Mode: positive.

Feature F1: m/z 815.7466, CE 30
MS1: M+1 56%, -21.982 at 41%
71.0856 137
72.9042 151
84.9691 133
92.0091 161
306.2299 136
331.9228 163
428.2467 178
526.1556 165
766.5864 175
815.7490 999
Tentative composition C51H100NaO5+. Another ion of the same compound would help confirm this. RT 27.6 min.

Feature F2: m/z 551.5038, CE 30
57.0336 170 C3H5O+
57.0700 999 C4H9+
67.0541 125 C5H7+
71.0853 870 C5H11+
81.0696 202 C6H9+
83.0855 243 C6H11+
85.1011 619 C6H13+
95.0853 340 C7H11+
109.1011 191 C8H13+
551.4958 363 C35H67O4+ precursor
Tentative composition C35H67O4+. The spectrum may be mixed. RT 27.6 min.

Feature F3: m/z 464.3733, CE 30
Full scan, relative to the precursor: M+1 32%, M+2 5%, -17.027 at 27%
57.0700 28
74.0964 999 C4H12N+
149.0228 25
Tentative composition C28H50NO4+. Estimated probability 0.78. RT 27.8 min.

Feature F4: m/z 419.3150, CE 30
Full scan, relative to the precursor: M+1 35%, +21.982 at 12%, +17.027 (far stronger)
50.9667 70
57.0698 460 C4H9+
71.0853 999 C5H11+
85.1011 435 C6H13+
140.0230 82
149.0229 981 C8H5O3+
149.0342 126
231.9435 86
272.3196 116
286.1574 87
Ion C26H43O4+, likely [M+H]+ of C26H42O4; structure open. Estimated probability 0.96. RT 28.1 min.
Ranked candidates for C26H42O4 [M+H]+: Diisononyl phthalate, CC(C)CCCCCCOC(=O)c1ccccc1C(=O)OCCCCCCC(C)C (0.30) | Bis(3,5,5-trimethylhexyl) phthalate, CC(CCOC(=O)c1ccccc1C(=O)OCCC(C)CC(C)(C)C)CC(C)(C)C (0.05) | bis(2,4-dimethylheptyl) benzene-1,2-dicarboxylate, CCCC(C)CC(C)COC(=O)c1ccccc1C(=O)OCC(C)CC(C)CCC (0.03) | none of these (0.62)

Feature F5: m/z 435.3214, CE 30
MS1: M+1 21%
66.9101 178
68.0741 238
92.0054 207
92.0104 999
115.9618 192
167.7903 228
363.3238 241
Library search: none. Tentative formulas, best first: C25H43N2O4+, score 0.35. RT 27.5 min.

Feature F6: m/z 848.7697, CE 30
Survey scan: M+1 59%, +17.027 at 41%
81.0696 794 C6H9+
83.0849 397 C6H11+
92.0062 394
92.0113 999
95.0853 396 C7H11+
97.1011 482 C7H13+
123.1160 417 C9H15+
549.4829 860
575.5032 839 C37H67O4+
577.5168 708 C37H69O4+
Composition C53H102NO6+; not identified further. Estimated probability 1.00. RT 28.0 min.

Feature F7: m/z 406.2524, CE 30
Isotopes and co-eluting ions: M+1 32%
91.0540 9 C7H7+
92.0100 11
93.9817 5
119.0853 18 C9H11+
196.1115 31 C14H14N+
222.9823 5
322.9938 5
391.2230 12
406.2513 999 C30H32N+ precursor
[M+H]+ of C30H31N; best candidate, uncertain: diAMS, CC(C)(c1ccccc1)c1ccc(Nc2ccc(C(C)(C)c3ccccc3)cc2)cc1. Estimated probability 0.68. RT 27.4 min.
Ranked candidates for C30H31N [M+H]+: diAMS, CC(C)(c1ccccc1)c1ccc(Nc2ccc(C(C)(C)c3ccccc3)cc2)cc1 (0.68) | none of these (0.32)

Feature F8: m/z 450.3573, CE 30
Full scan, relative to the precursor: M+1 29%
60.0808 999 C3H10N+
92.0096 45
149.0231 73 C8H5O3+
Composition C27H48NO4+; not identified further. A better scan would help confirm this. Estimated probability 0.95. RT 27.4 min.

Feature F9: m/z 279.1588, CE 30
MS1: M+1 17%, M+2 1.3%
57.0700 53 C4H9+
71.0854 61 C5H11+
149.0230 999 C8H5O3+
167.0337 37
[M+H]+ of C16H22O4; best candidate, uncertain: MEHP, CCCCC(CC)COC(=O)c1ccccc1C(=O)O. Estimated probability 0.66. RT 27.9 min.
Ranked candidates for C16H22O4 [M+H]+: MEHP, CCCCC(CC)COC(=O)c1ccccc1C(=O)O (0.66) | Octyl hydrogen phthalate, CCCCCCCCOC(=O)c1ccccc1C(=O)O (0.04) | none of these (0.30)

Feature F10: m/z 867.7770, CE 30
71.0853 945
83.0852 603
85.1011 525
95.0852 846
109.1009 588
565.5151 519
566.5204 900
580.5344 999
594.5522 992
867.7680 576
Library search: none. No confident formula. Low-mass fragments fit 109.1009 C8H13+, 95.0852 C7H11+, 85.1011 C6H13+, 83.0852 C6H11+, 71.0853 C5H11+. The spectrum may be mixed. RT 27.4 min.

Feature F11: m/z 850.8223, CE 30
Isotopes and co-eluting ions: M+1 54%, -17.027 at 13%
67.0541 252 C5H7+
69.0698 388 C5H9+
71.0854 999 C5H11+
81.0697 359 C6H9+
83.0855 423 C6H11+
85.1011 673 C6H13+
95.0853 494 C7H11+
97.1011 242 C7H13+
109.1006 197 C8H13+
577.5173 437
Ion C54H108NO5+, likely [M+NH4]+ of C54H104O5; structure open. Estimated probability 0.88. RT 27.8 min.

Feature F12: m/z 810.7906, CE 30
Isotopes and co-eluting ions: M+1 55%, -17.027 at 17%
57.0336 327 C3H5O+
57.0700 856 C4H9+
71.0853 999 C5H11+
81.0699 79 C6H9+
85.1011 779 C6H13+
92.0087 151
95.0850 100 C7H11+
239.2367 91 C16H31O+
537.5231 716 C35H69O3+
551.5021 210
Ion C51H104NO5+, likely [M+NH4]+ of C51H100O5; structure open. Estimated probability 0.88. RT 27.6 min.

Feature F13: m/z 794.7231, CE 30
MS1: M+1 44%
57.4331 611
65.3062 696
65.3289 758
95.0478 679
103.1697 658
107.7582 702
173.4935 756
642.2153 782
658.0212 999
Composition C49H96NO6+; not identified further. A better scan would help confirm this. Some main peaks are unassigned, so the spectrum may be mixed. RT 27.9 min.

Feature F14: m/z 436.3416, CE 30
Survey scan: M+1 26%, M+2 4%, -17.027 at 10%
57.0700 99 C4H9+
71.0854 135 C5H11+
92.0107 25
149.0229 999 C8H5O3+
167.0335 147 C8H7O4+
Ion C26H46NO4+, likely [M+NH4]+ of C26H42O4; structure open. Estimated probability 0.93. RT 27.4 min.
Ranked candidates for C26H42O4 [M+NH4]+: Dinonyl phthalate, CCCCCCCCCOC(=O)c1ccccc1C(=O)OCCCCCCCCC (0.11) | Octyl decyl phthalate, CCCCCCCCCCOC(=O)c1ccccc1C(=O)OCCCCCCCC (0.05) | 1-O-heptyl 2-O-undecyl benzene-1,2-dicarboxylate, CCCCCCCCCCCOC(=O)c1ccccc1C(=O)OCCCCCCC (0.04) | bis(2-ethylheptyl) benzene-1,2-dicarboxylate, CCCCCC(CC)COC(=O)c1ccccc1C(=O)OCC(CC)CCCCC (0.03) | none of these (0.77)

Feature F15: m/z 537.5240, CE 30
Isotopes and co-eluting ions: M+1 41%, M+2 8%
57.0336 358 C3H5O+
57.0700 999 C4H9+
69.0698 41 C5H9+
71.0853 908 C5H11+
81.0696 36
83.0856 52 C6H11+
85.1010 602 C6H13+
97.1011 41 C7H13+
99.1165 60 C7H15+
537.5235 109 C35H69O3+ precursor
Tentative composition C35H69O3+. Estimated probability 0.60. RT 27.6 min.

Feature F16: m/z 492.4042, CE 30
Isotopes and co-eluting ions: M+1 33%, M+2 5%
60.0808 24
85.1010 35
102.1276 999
Tentative composition C30H54NO4+. Estimated probability 0.81. RT 28.1 min.

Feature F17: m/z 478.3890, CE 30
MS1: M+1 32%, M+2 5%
88.1118 999 C5H14N+
Tentative composition C29H52NO4+. Estimated probability 0.81. RT 27.8 min.

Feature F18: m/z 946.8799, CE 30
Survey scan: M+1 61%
67.0540 432 C5H7+
69.0698 438 C5H9+
81.0696 536 C6H9+
83.0856 536 C6H11+
92.0086 604
95.0850 999 C7H11+
563.5038 808 C36H67O4+
647.5988 599
659.5948 433 C43H79O4+
673.6050 762
Tentative composition C60H116NO6+. Estimated probability 0.82. RT 28.0 min.

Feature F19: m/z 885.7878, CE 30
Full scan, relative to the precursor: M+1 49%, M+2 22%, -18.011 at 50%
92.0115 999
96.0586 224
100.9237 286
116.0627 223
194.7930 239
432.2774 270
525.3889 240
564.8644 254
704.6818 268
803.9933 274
Composition C55H106NaO6+; not identified further. Another ion of the same compound would help confirm this. RT 27.5 min.

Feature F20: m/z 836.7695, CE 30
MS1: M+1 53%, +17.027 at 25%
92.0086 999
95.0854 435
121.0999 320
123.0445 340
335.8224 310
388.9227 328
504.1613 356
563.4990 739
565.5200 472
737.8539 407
Tentative composition C52H102NO6+. Some main peaks are unassigned, so the spectrum may be mixed. RT 28.0 min.

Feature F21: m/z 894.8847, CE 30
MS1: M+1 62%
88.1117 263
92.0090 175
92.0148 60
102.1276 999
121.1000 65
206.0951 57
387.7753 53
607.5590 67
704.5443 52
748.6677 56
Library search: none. No confident formula. Low-mass fragments fit 102.1276 C6H16N+, 88.1117 C5H14N+. RT 27.6 min.

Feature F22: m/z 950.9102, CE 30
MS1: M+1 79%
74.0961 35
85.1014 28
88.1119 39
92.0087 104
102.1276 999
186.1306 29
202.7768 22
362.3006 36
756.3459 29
Tentative composition C60H120NO6+. Estimated probability 0.69. RT 27.3 min.

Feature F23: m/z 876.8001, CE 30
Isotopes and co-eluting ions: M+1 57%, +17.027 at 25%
71.0853 340 C5H11+
81.0697 234 C6H9+
89.0180 249
92.0101 999
95.0853 234 C7H11+
109.1015 246 C8H13+
168.2124 253
184.0019 200
346.0762 242
362.1256 224
Tentative composition C55H106NO6+. Estimated probability 0.79. RT 27.9 min.

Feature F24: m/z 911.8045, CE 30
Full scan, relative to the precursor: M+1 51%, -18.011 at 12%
92.0105 430
226.0190 335
375.2500 361 C21H36NaO4+
400.1127 339
627.5315 381 C39H72NaO4+
733.3857 393
738.7567 393
911.7991 999 C57H108NaO6+ precursor
Tentative composition C57H108NaO6+. RT 27.8 min.

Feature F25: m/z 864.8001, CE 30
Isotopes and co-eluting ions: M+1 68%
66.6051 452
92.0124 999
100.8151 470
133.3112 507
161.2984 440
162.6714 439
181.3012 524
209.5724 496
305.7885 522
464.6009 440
Tentative composition C54H106NO6+. Some main peaks are unassigned, so the spectrum may be mixed. RT 27.9 min.

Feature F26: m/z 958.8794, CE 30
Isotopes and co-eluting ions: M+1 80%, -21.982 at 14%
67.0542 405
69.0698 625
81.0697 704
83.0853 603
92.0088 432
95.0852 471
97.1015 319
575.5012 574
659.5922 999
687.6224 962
Composition C61H116NO6+; not identified further. RT 27.7 min.

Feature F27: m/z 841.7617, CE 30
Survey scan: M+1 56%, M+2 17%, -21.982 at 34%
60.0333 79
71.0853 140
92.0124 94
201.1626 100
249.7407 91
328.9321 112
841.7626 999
Composition C53H102NaO5+; not identified further. Another ion of the same compound would help confirm this. RT 27.6 min.

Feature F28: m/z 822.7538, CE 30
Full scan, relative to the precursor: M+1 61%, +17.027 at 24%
57.0698 481 C4H9+
69.0698 490 C5H9+
71.0853 624 C5H11+
81.0697 494 C6H9+
83.0853 579 C6H11+
85.1008 420 C6H13+
92.0084 812
95.0853 720 C7H11+
549.4893 999
551.5013 431 C35H67O4+
Composition C51H100NO6+; not identified further. Estimated probability 1.00. RT 27.8 min.

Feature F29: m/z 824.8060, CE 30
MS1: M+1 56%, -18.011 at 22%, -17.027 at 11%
71.0853 746 C5H11+
81.0696 241 C6H9+
83.0853 219 C6H11+
85.1010 483 C6H13+
92.0099 119
95.0854 392 C7H11+
97.1009 122 C7H13+
109.1010 218 C8H13+
551.4993 999
565.5144 203
Tentative composition C52H106NO5+. Estimated probability 0.75. RT 28.0 min.

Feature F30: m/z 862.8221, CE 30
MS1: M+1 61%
69.0698 581 C5H9+
71.0853 999 C5H11+
83.0852 575 C6H11+
85.1010 629 C6H13+
97.1012 540 C7H13+
111.1165 292 C8H15+
563.5397 863 C37H71O3+
577.5181 211 C37H69O4+
589.5503 263
603.5306 204
Tentative composition C55H108NO5+. RT 27.4 min.

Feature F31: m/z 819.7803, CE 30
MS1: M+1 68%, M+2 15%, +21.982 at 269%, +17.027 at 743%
57.0700 697 C4H9+
69.0696 472 C5H9+
71.0853 999 C5H11+
85.1010 809 C6H13+
85.9604 253
92.0107 975
173.9527 253
247.8812 290
269.7473 252
541.3714 270
Tentative composition C53H103O5+. RT 27.5 min.

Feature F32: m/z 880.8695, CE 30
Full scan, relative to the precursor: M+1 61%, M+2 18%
71.0854 109 C5H11+
74.0964 45
88.1118 999
92.0063 55
92.0123 73
95.0851 86 C7H11+
109.1011 61 C8H13+
123.1166 54 C9H15+
579.5287 141
593.5515 156
Tentative composition C56H114NO5+. Estimated probability 0.65. RT 27.6 min.

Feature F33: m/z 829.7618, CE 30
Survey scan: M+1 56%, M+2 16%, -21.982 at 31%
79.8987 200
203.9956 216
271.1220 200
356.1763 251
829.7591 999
Tentative composition C52H102NaO5+. Another ion of the same compound would help confirm this. RT 27.8 min.

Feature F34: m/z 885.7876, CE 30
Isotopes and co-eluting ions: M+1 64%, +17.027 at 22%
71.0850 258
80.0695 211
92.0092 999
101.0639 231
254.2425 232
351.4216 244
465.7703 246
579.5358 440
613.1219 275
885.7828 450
Tentative composition C57H105O6+. A better scan would help confirm this. RT 27.9 min.

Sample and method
Source: Mus musculus
Mass spectrometer: Thermo Q Exactive Orbitrap
Time: 96 h
Treatment: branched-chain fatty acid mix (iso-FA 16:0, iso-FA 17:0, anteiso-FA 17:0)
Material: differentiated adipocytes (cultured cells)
Genotype: wild type
Strain: 3T3-L1
Dose: 100 uM
Title: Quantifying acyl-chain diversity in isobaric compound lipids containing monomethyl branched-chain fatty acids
